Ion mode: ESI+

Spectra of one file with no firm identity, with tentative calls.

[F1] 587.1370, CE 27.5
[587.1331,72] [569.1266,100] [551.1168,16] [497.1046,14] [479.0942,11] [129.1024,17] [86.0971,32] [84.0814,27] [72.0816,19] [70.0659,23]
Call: Losses from the precursor: H2O to 569.1266, 2 H2O to 551.1168. By mass alone: 129.1024 C6H13N2O+, 86.0971 C5H12N+, 84.0814 C5H10N+. Often a marker: 86.0971 (leucine or isoleucine immonium), 84.0814 (lysine or pipecolate immonium); isomers are possible.

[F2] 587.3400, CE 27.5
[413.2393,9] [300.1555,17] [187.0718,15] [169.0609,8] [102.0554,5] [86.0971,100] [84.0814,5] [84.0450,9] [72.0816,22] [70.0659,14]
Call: C26H47N6O9+; most likely C26H46N6O9 as [M+H]+. No structure assigned. Estimated probability 0.76.
Fragment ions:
  70.0659 C4H8N+
  72.0816 C4H10N+
  84.0450 C4H6NO+
  84.0814 C5H10N+
  86.0971 C5H12N+
  102.0554 C4H8NO2+
  169.0609 C7H9N2O3+
  187.0718 C7H11N2O4+
  300.1555 C13H22N3O5+
  413.2393 C19H33N4O6+

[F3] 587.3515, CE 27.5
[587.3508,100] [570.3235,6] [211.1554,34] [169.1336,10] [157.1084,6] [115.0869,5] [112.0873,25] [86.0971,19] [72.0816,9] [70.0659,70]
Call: By mass alone: 169.1336 C9H17N2O+, 157.1084 C6H13N4O+, 115.0869 C5H11N2O+, 112.0873 C5H10N3+, 86.0971 C5H12N+. Often a marker: 86.0971 (leucine or isoleucine immonium); isomers are possible.
